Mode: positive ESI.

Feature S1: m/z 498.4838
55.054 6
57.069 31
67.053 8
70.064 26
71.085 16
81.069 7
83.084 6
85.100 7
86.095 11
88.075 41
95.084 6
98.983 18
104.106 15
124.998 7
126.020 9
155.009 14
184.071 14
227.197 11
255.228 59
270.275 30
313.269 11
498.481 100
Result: Low-mass fragments fit 104.106 C5H14NO+, 88.075 C4H10NO+, 86.095 C5H12N+, 85.100 C6H13+, 83.084 C6H11+, 71.085 C5H11+, 70.064 C4H8N+, 57.069 C4H9+, 55.054 C4H7+. Retention time: 8.1 min.

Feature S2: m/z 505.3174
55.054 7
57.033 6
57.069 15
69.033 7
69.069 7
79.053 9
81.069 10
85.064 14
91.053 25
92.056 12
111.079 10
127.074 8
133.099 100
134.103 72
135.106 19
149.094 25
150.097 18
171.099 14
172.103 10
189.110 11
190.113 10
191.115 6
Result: Low-mass fragments fit 69.069 C5H9+, 57.069 C4H9+, 57.033 C3H5O+, 55.054 C4H7+. Retention time: 8.2 min.

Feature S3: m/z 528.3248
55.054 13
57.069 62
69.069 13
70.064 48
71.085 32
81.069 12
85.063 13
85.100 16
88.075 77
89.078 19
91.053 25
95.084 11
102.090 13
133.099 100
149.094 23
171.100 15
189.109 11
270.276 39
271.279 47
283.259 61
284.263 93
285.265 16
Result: Low-mass fragments fit 88.075 C4H10NO+, 85.100 C6H13+, 71.085 C5H11+, 70.064 C4H8N+, 69.069 C5H9+, 57.069 C4H9+, 55.054 C4H7+. Retention time: 8.3 min.

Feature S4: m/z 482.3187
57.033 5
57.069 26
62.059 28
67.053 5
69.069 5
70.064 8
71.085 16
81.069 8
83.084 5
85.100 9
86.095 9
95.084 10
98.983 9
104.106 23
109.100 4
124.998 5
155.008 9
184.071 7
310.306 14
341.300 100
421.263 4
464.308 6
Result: Ion formula probably C23H47NO7P+. What was isolated is the M+2 isotope of that ion. Retention time: 8.0 min.

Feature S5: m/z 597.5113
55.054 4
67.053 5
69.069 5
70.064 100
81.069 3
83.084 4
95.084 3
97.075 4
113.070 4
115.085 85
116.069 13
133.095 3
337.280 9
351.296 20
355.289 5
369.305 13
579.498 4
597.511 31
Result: Low-mass fragments fit 70.064 C4H8N+, 69.069 C5H9+. Retention time: 8.2 min.

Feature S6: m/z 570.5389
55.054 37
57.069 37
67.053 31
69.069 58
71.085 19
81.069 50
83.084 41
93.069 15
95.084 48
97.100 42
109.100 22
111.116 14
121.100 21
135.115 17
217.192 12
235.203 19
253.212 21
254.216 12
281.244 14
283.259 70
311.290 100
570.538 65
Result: Low-mass fragments fit 111.116 C8H15+, 97.100 C7H13+, 83.084 C6H11+, 71.085 C5H11+, 69.069 C5H9+, 57.069 C4H9+, 55.054 C4H7+. Retention time: 8.5 min.

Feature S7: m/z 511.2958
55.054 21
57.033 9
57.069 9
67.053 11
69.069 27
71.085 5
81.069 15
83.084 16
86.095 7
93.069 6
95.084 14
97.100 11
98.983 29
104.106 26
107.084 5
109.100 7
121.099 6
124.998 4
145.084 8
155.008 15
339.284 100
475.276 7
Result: Low-mass fragments fit 97.100 C7H13+, 86.095 C5H12N+, 83.084 C6H11+, 69.069 C5H9+, 57.069 C4H9+, 57.033 C3H5O+, 55.054 C4H7+. Retention time: 8.2 min.

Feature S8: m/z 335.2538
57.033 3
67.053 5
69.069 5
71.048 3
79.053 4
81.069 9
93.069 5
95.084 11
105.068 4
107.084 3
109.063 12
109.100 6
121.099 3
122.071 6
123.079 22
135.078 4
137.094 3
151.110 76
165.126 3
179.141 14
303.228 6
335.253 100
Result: Ion formula probably C19H36NaO3+. This ion alone may not settle the call. Estimated probability 0.67. Retention time: 8.0 min.
Peak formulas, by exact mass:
  335.253: C19H36NaO3+ (precursor)
  303.228: C18H32NaO2+ (loss of CH4O)
  179.141: C10H20NaO+
  165.126: C9H18NaO+
  151.110: C8H16NaO+
  135.078: C7H12NaO+
  123.079: C6H12NaO+
  109.063: C5H10NaO+
  71.048: C4H7O+
  69.069: C5H9+
  67.053: C5H7+

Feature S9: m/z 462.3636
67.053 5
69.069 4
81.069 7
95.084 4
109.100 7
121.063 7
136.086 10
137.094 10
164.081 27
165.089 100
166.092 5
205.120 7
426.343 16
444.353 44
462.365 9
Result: Ion formula probably C29H49O4+. What was isolated is the M+1 isotope of that ion. Retention time: 8.5 min.

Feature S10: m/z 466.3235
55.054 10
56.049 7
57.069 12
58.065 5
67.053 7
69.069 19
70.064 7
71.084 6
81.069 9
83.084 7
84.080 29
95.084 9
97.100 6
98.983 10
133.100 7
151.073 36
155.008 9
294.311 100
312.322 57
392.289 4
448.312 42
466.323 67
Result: Precursor loses H2O to 448.312. Low-mass fragments fit 84.080 C5H10N+, 83.084 C6H11+, 71.084 C5H11+, 70.064 C4H8N+, 69.069 C5H9+, 57.069 C4H9+, 56.049 C3H6N+, 55.054 C4H7+. Retention time: 8.2 min.

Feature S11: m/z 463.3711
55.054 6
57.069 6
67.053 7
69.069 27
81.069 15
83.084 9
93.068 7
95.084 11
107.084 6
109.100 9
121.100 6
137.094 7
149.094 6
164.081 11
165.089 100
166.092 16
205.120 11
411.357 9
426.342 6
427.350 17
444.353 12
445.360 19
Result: Precursor loses H2O to 445.360, 2 H2O to 427.350. Low-mass fragments fit 83.084 C6H11+, 69.069 C5H9+, 57.069 C4H9+, 55.054 C4H7+. Retention time: 8.5 min.

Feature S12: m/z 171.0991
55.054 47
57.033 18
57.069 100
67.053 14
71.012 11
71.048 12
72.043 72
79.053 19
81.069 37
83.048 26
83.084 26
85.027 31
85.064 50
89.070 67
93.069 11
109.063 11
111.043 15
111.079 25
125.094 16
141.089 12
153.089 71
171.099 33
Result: Precursor loses H2O to 153.089, CH2O to 141.089, CH2O2 to 125.094. Low-mass fragments fit 83.084 C6H11+, 71.012 C3H3O2+, 57.069 C4H9+, 57.033 C3H5O+, 55.054 C4H7+. Retention time: 8.1 min.

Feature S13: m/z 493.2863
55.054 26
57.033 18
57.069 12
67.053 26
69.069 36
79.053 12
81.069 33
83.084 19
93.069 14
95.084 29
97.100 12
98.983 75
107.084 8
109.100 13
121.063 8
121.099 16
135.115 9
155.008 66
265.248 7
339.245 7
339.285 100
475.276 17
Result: Precursor loses H2O to 475.276. Low-mass fragments fit 97.100 C7H13+, 83.084 C6H11+, 69.069 C5H9+, 57.069 C4H9+, 57.033 C3H5O+, 55.054 C4H7+. Retention time: 8.4 min.

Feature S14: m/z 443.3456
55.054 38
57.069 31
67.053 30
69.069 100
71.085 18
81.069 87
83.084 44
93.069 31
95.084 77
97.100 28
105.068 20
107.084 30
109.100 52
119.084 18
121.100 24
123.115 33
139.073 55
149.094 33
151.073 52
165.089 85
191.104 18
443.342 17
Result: Low-mass fragments fit 97.100 C7H13+, 83.084 C6H11+, 71.085 C5H11+, 69.069 C5H9+, 57.069 C4H9+, 55.054 C4H7+. Retention time: 8.3 min.

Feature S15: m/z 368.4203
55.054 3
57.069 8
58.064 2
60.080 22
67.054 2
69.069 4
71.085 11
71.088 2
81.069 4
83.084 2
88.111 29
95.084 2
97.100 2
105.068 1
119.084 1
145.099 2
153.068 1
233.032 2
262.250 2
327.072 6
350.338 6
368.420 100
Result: Low-mass fragments fit 97.100 C7H13+, 88.111 C5H14N+, 83.084 C6H11+, 71.085 C5H11+, 69.069 C5H9+, 60.080 C3H10N+, 58.064 C3H8N+, 57.069 C4H9+, 55.054 C4H7+. Retention time: 7.9 min.

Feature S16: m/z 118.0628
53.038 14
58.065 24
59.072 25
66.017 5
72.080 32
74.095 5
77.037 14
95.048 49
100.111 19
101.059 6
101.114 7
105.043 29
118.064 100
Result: Not annotated. Retention time: 8.1 min.

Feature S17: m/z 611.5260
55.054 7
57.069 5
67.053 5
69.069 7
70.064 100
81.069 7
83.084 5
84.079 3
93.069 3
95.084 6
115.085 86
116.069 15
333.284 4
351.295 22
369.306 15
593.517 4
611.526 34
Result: Low-mass fragments fit 83.084 C6H11+, 70.064 C4H8N+, 69.069 C5H9+, 55.054 C4H7+. Retention time: 8.3 min.

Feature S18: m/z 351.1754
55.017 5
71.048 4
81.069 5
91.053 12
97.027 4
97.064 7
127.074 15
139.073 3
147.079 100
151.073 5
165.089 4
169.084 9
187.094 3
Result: Candidate ion formulas, none certain: C17H28NaO6+ (score 0.09, explains 100%). Retention time: 8.1 min.

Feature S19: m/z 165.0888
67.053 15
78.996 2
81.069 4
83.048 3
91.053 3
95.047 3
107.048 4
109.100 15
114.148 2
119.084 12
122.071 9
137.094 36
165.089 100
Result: Candidate ion formulas, none certain: C8H14NaO2+ (score 0.10, explains 91%). Precursor loses CO to 137.094, CH2O2 to 119.084. Retention time: 8.6 min.

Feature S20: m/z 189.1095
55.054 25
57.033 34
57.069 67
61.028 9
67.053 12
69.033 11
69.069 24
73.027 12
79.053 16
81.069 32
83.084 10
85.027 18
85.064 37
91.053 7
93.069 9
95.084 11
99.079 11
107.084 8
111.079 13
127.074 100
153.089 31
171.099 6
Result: Precursor loses 2 H2O to 153.089. Low-mass fragments fit 83.084 C6H11+, 73.027 C3H5O2+, 69.069 C5H9+. Retention time: 8.2 min.

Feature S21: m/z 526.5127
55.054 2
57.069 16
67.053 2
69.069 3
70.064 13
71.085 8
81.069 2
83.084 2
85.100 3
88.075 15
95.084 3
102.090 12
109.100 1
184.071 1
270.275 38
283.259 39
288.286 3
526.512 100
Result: Low-mass fragments fit 88.075 C4H10NO+, 85.100 C6H13+, 71.085 C5H11+, 70.064 C4H8N+, 69.069 C5H9+, 57.069 C4H9+. Retention time: 8.2 min.

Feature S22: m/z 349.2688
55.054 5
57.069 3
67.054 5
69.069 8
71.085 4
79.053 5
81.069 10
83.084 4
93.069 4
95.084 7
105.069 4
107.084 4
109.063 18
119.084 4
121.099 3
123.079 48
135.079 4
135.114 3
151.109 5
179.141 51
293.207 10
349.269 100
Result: Precursor loses C4H8 to 293.207. Low-mass fragments fit 83.084 C6H11+, 71.085 C5H11+, 69.069 C5H9+, 57.069 C4H9+, 55.054 C4H7+. Retention time: 8.4 min.

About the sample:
Organism or sample type: Mus musculus
MS platform: Q Exactive
Study design: Fecal metabolomes of mice made hyperglycemic with streptozotocin or given a sham vehicle, then treated with antibiotic. The study asks how hyperglycemia affects gut metabolome resilience to antibiotic treatment.
Strain: C57BL/6J
Method: Q Exactive
Material: feces
Project: Hyperglycemic Gut Antibiotic Resilience
MassIVE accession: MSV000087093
